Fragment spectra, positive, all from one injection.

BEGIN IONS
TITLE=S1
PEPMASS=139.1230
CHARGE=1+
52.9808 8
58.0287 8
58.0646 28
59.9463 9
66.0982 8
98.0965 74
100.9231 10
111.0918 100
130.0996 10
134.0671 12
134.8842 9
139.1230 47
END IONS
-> Fragments with one fitting formula: 111.0918 C6H11N2+, 98.0965 C6H12N+, 58.0646 C3H8N+. Elutes at 24.4 min.

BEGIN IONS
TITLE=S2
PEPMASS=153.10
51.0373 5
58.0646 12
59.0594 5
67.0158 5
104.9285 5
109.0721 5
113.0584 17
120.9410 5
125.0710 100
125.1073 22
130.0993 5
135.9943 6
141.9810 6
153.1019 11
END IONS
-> Fragments with one fitting formula: 58.0646 C3H8N+. Elutes at 24.7 min.

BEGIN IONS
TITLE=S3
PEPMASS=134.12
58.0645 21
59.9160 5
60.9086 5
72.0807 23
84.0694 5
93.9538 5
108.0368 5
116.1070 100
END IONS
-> No annotation. Elutes at 23.6 min.

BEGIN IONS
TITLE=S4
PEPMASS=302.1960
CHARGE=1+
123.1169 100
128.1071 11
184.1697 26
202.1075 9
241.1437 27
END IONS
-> Fragments with one fitting formula: 123.1169 C9H15+. Elutes at 25.1 min.

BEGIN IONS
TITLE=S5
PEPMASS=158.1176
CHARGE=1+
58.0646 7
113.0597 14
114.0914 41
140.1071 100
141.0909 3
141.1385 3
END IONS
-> Fragments with one fitting formula: 58.0646 C3H8N+. Elutes at 24.1 min.

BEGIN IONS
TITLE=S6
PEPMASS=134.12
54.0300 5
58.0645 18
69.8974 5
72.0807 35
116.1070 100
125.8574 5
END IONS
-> Unassigned. Elutes at 24.9 min.

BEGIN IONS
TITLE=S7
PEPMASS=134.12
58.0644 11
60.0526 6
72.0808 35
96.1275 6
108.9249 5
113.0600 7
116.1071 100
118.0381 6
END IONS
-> Unassigned. Elutes at 25.7 min.

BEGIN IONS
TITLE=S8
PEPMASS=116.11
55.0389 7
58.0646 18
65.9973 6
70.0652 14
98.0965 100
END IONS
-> Unassigned. Elutes at 24.8 min.

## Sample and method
Source given for the study: environmental samples
Instrument: LTQ Orbitrap Velos Pro
Study design: Stream water from hydraulic-fracturing-impacted and unimpacted streams was amended with the biocide DBNPA and incubated in microcosms. The study looks for DBNPA degradation products and brominated by-products over time in biotic and abiotic microcosms.
Sample: time: day 28; material: stream water; microcosm type: biotic; health: hydraulic fracturing unimpacted; setting: West Elk stream; treatment: DBNPA biocide
Study: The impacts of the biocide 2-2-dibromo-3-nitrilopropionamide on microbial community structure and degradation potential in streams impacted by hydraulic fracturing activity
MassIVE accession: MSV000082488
